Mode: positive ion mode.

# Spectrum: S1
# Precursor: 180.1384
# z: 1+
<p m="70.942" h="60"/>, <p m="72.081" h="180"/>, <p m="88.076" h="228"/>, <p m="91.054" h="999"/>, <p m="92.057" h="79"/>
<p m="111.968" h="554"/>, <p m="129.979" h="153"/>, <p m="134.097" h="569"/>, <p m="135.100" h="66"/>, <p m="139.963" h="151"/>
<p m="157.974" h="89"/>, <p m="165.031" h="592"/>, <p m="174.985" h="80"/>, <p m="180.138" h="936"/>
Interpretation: Ion formula probably C11H18NO+. Class: Benzene and substituted derivatives. RT 0.5 min.
Peak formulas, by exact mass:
m/z 72.081 C4H10N+ loss of C7H8O
m/z 88.076 C4H10NO+ loss of C7H8
m/z 91.054 C7H7+ loss of C4H11NO
m/z 134.097 C9H12N+ loss of C2H6O
m/z 180.138 C11H18NO+ (precursor)

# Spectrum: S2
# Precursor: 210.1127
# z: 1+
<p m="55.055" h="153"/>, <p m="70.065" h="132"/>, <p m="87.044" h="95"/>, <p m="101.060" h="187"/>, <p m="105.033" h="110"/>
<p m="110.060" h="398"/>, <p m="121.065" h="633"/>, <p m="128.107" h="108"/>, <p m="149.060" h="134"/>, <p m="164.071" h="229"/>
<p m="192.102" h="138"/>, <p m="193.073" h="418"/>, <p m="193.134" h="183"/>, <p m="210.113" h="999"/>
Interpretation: C11H16NO3+; most likely C11H15NO3 as [M+H]+. No structure assigned. RT 0.5 min.
Peak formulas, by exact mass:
m/z 55.055 C4H7+ loss of C7H9NO3
m/z 70.065 C4H8N+ loss of C7H8O3
m/z 87.044 C4H7O2+ loss of C7H9NO
m/z 101.060 C5H9O2+ loss of C6H7NO
m/z 105.033 C7H5O+ loss of C4H11NO2
m/z 110.060 C6H8NO+ loss of C5H8O2
m/z 121.065 C8H9O+ loss of C3H7NO2
m/z 128.107 C7H14NO+ loss of C4H2O2
m/z 149.060 C9H9O2+ loss of C2H7NO
m/z 164.071 C9H10NO2+ loss of C2H6O
m/z 192.102 C11H14NO2+ loss of H2O
m/z 210.113 C11H16NO3+ (precursor)

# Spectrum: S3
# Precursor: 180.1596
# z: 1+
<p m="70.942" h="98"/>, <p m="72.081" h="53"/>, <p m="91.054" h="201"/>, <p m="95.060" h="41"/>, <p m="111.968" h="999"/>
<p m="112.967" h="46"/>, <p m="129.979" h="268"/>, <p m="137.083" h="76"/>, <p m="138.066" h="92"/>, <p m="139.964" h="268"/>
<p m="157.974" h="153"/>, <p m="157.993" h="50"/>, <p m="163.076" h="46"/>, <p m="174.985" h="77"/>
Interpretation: Reads as inorganic or metal-containing ion. RT 0.7 min.

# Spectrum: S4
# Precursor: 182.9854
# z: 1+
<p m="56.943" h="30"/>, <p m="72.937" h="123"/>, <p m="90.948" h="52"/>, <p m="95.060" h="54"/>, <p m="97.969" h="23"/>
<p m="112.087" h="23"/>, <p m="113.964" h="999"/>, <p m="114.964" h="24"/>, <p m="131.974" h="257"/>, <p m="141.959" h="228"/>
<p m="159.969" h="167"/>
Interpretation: Reads as inorganic or metal-containing ion. RT 0.5 min.

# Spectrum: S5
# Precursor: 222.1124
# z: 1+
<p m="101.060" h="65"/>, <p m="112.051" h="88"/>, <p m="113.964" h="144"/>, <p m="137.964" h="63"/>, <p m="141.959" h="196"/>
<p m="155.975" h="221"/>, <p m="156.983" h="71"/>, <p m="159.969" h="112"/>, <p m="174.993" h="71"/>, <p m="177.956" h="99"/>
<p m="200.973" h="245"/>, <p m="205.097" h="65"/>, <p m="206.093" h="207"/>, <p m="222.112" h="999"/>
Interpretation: Ion formula probably C12H16NO3+. RT 0.5 min.

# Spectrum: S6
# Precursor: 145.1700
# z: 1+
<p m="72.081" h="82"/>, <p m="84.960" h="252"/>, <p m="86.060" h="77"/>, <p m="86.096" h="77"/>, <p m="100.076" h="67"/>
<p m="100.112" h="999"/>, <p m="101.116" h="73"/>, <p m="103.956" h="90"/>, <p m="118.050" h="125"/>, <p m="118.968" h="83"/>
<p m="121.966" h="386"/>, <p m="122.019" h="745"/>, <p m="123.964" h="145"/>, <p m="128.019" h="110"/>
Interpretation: C8H21N2+; most likely C8H20N2 as [M+H]+. No structure assigned. Much of the strong signal is not assigned to this ion. RT 0.7 min.

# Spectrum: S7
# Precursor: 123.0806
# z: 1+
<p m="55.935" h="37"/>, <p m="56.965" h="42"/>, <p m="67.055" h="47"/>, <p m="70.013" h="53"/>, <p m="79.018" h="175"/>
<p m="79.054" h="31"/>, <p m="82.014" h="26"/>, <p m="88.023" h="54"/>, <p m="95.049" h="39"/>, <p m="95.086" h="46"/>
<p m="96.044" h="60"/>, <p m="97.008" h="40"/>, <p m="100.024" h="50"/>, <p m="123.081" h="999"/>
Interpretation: C8H11O+; most likely C8H10O as [M+H]+. No structure assigned. RT 0.5 min.

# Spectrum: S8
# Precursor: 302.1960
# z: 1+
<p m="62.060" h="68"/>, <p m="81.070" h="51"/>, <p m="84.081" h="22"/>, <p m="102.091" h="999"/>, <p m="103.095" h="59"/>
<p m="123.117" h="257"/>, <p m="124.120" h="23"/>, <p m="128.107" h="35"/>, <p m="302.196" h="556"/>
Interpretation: [M+H]+ of C15H27NO5; best candidate, uncertain: CC1(C)CC(OC(=O)CCC(=O)O)CC(C)(C)N1CCO. RT 0.7 min.
Possible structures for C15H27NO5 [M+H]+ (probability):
CC1(C)CC(OC(=O)CCC(=O)O)CC(C)(C)N1CCO, p=66%
CC1(C)CC(O)CC(C)(C)N1CCOC(=O)CCC(=O)O, p=5%
CCON1C(C)(C)CC(OC(=O)CCC(=O)O)CC1(C)C, p=4%
CC(O)N1C(C)(C)CC(OC(=O)CCC(=O)O)CC1(C)C, p=3%
not listed, p=22%
Peak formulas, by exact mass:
m/z 62.060 C2H8NO+
m/z 81.070 C6H9+
m/z 102.091 C5H12NO+
m/z 123.117 C9H15+ loss of C6H13NO5
m/z 302.196 C15H28NO5+ (precursor)

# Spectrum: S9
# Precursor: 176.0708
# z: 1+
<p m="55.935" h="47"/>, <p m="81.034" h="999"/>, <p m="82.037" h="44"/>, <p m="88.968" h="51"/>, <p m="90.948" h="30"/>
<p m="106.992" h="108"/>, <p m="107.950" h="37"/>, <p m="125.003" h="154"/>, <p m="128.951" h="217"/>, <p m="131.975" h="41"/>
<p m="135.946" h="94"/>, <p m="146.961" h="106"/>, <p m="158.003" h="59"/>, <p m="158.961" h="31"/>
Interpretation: Ion formula probably C10H10NO2+. RT 0.6 min.
Peak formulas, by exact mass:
m/z 81.034 C5H5O+ loss of C5H5NO

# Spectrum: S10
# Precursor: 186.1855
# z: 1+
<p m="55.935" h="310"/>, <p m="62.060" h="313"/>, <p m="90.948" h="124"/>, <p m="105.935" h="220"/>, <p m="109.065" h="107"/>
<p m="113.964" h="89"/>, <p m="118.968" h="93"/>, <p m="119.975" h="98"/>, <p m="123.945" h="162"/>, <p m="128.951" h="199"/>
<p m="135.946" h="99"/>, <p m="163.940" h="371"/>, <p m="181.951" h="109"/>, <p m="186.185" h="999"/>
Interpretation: Ion formula probably C11H24NO+. The call may need more than this one scan. Much of the strong signal is not assigned to this ion. RT 0.6 min.

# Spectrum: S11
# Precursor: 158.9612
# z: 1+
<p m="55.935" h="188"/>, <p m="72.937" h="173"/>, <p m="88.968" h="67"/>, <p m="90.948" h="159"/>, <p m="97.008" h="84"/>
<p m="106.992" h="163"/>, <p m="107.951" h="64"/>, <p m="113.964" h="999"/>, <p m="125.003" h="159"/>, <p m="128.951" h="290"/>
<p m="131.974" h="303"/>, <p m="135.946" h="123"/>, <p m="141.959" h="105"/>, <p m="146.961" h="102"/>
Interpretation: Reads as inorganic or metal-containing ion. RT 0.5 min.

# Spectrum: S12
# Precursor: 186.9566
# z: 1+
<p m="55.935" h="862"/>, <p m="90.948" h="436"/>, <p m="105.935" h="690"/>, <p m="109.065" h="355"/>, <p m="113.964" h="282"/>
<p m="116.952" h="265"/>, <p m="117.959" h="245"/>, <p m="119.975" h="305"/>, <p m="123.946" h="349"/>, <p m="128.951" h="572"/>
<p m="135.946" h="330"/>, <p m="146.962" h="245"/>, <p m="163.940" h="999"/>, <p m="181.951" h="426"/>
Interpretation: Reads as inorganic or metal-containing ion. RT 0.5 min.

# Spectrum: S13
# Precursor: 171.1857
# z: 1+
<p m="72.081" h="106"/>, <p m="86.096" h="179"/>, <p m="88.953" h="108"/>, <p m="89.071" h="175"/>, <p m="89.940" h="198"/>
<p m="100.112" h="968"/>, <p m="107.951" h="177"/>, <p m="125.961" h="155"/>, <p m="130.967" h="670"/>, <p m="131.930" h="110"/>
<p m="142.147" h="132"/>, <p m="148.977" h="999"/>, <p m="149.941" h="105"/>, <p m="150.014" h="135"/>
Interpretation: C10H23N2+; most likely C10H22N2 as [M+H]+. No structure assigned. Much of the strong signal is not assigned to this ion. RT 0.6 min.

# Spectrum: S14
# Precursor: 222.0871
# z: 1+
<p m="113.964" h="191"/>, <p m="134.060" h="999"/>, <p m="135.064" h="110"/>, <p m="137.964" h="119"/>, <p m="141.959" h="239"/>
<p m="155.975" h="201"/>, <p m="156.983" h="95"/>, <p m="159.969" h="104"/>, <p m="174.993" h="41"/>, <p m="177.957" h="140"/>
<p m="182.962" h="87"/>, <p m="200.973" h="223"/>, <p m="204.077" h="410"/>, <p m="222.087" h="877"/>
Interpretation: Ion formula probably C10H12N3O3+. The call may need more than this one scan. RT 0.7 min.
Possible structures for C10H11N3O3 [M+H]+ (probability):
phorbatopsin B, NC1=NC(=O)C(C(O)c2ccc(O)cc2)N1, p=12%
not listed, p=88%
Peak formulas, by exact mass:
m/z 134.060 C8H8NO+ loss of C2H4N2O2
m/z 204.077 C10H10N3O2+ loss of H2O
m/z 222.087 C10H12N3O3+ (precursor)

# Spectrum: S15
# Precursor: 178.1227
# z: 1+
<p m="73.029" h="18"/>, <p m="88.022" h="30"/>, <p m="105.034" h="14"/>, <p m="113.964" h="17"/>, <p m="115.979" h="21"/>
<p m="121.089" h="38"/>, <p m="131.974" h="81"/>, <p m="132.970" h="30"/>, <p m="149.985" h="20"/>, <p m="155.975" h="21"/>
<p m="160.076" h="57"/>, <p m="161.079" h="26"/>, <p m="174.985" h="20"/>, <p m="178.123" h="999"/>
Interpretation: Ion formula probably C11H16NO+. RT 0.5 min.

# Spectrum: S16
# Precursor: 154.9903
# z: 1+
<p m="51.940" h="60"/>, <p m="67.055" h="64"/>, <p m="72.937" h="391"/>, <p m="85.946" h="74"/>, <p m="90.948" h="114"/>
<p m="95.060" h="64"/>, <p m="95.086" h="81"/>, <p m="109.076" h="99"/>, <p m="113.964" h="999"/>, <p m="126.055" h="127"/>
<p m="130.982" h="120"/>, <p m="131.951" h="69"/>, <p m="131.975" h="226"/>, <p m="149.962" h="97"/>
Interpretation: Reads as inorganic or metal-containing ion. RT 0.5 min.

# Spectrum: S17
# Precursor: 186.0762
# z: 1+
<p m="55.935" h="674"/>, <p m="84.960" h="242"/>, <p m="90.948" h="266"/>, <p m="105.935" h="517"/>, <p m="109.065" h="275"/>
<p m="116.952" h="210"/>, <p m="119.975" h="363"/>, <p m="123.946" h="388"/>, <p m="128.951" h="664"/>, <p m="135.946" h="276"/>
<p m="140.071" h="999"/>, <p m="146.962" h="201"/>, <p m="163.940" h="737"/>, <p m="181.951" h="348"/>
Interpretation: Ion formula probably C8H12NO4+. A better scan would help confirm this. Much of the strong signal is not assigned to this ion. RT 0.5 min.

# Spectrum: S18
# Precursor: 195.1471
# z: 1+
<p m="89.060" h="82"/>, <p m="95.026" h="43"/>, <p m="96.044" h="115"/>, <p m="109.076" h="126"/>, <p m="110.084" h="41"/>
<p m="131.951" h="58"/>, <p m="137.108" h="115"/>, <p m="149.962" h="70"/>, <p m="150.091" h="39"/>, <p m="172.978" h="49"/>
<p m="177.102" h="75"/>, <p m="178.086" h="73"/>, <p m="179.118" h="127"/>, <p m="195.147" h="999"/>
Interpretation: Ion formula probably C9H20N2NaO+. Another ion of the same compound would help confirm this. RT 0.5 min.

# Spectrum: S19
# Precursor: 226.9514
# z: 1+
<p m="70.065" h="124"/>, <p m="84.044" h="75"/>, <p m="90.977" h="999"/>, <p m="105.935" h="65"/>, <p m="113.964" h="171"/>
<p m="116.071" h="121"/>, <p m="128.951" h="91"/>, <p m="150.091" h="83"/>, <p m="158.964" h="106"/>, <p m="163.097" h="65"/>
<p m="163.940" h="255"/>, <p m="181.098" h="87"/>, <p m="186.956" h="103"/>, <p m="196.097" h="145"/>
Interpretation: Reads as inorganic or metal-containing ion. RT 0.6 min.

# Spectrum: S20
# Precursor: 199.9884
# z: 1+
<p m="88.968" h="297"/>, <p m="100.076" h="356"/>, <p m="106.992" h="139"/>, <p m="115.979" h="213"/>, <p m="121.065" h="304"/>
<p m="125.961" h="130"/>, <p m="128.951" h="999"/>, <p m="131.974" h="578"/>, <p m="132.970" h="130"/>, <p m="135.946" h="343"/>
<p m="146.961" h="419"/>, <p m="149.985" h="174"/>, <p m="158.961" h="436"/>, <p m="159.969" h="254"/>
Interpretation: Reads as inorganic or metal-containing ion. RT 0.5 min.

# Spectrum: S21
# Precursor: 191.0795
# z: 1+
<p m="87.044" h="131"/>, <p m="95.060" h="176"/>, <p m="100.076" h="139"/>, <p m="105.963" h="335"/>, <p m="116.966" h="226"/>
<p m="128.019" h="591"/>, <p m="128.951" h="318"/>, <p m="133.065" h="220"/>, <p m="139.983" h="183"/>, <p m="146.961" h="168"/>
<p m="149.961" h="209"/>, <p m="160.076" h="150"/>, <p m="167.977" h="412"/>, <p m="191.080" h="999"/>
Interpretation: Ion formula C8H12N2NaO2+; adduct and structure open. Another ion of the same compound would help confirm this. RT 0.5 min.

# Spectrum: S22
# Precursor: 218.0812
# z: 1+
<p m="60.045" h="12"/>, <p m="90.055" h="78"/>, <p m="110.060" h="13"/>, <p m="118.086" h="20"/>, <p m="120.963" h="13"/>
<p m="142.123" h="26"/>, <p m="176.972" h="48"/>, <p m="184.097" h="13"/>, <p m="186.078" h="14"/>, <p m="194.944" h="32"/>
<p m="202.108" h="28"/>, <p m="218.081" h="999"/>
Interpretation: Ion formula probably C12H12NO3+. A better scan would help confirm this. RT 0.6 min.

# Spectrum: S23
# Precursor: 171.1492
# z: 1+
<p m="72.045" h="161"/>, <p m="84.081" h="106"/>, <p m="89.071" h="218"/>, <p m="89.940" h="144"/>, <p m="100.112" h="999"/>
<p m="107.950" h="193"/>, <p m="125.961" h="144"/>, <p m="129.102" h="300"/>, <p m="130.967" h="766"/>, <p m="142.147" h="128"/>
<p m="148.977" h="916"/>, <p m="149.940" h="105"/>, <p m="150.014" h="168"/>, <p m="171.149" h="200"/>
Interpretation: C9H19N2O+; most likely C9H18N2O as [M+H]+. No structure assigned. Much of the strong signal is not assigned to this ion. RT 0.7 min.

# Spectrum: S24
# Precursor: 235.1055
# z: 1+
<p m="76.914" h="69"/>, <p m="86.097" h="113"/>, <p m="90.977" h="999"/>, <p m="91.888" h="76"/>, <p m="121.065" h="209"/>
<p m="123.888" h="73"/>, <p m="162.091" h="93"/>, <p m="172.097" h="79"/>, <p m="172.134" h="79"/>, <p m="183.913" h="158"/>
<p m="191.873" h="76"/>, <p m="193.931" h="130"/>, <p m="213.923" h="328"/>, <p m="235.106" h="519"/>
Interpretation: Ion formula C10H16N2NaO3+; adduct and structure open. Another ion of the same compound would help confirm this. Much of the strong signal is not assigned to this ion. RT 0.6 min.

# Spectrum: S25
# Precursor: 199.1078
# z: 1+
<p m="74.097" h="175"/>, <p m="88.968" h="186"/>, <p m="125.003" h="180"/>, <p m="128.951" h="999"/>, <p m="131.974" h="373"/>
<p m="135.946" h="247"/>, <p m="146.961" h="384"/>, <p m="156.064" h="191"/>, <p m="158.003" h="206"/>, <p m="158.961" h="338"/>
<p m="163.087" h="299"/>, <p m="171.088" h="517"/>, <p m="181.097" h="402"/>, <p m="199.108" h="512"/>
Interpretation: C9H15N2O3+; most likely C9H14N2O3 as [M+H]+. No structure assigned. Much of the strong signal is not assigned to this ion. RT 0.4 min.

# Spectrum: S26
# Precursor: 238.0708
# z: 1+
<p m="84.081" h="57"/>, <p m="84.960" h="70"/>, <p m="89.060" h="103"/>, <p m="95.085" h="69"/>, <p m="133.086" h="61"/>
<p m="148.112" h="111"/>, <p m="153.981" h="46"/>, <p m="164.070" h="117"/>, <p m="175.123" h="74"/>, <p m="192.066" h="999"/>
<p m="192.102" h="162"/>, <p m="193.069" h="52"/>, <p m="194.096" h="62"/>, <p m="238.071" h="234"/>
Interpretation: C11H12NO5+; most likely C11H11NO5 as [M+H]+. No structure assigned. RT 0.7 min.
Peak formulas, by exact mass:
m/z 164.070 C9H10NO2+ loss of C2H2O3
m/z 192.066 C10H10NO3+ loss of CH2O2
m/z 238.071 C11H12NO5+ (precursor)

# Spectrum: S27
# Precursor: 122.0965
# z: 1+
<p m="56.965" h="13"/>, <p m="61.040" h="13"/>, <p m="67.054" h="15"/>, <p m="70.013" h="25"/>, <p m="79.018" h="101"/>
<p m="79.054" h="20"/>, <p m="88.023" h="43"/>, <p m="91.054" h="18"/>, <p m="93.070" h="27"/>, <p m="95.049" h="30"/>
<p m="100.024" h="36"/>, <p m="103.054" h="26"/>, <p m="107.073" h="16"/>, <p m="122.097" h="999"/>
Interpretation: Ion formula C8H12N+; adduct and structure open. RT 0.4 min.

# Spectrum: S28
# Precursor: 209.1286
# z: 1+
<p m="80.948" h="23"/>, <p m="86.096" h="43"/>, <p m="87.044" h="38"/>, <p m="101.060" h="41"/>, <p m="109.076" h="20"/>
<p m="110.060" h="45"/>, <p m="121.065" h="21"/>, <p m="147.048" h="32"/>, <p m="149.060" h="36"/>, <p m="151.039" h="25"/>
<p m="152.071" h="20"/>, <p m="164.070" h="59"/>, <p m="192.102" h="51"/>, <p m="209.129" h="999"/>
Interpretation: Ion formula probably C11H17N2O2+. RT 0.5 min.
Peak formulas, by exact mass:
m/z 86.096 C5H12N+ loss of C6H5NO2
m/z 87.044 C4H7O2+ loss of C7H10N2
m/z 101.060 C5H9O2+ loss of C6H8N2
m/z 109.076 C6H9N2+ loss of C5H8O2
m/z 110.060 C6H8NO+ loss of C5H9NO
m/z 121.065 C8H9O+ loss of C3H8N2O
m/z 149.060 C9H9O2+ loss of C2H8N2
m/z 152.071 C8H10NO2+ loss of C3H7N
m/z 164.070 C9H10NO2+ loss of C2H7N
m/z 192.102 C11H14NO2+ loss of NH3
m/z 209.129 C11H17N2O2+ (precursor)

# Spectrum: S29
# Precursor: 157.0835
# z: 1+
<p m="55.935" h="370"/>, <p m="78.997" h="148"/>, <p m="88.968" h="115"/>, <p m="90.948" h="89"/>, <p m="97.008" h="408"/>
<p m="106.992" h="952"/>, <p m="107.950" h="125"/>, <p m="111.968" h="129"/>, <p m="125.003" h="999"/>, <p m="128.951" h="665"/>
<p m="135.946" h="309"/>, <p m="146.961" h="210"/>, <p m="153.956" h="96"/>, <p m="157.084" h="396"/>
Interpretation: Ion formula probably C6H14NaO3+. Another ion of the same compound would help confirm this. Much of the strong signal is not assigned to this ion. RT 0.6 min.

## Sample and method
Source: Homo sapiens
Instrument: Q Exactive
Method: positive mode, Q Exactive
Material: stool
Clinical group: schizophrenia
Project: Schizophrenia and aging study
Keywords: Metabolomics, Stool, LC/MS
Repository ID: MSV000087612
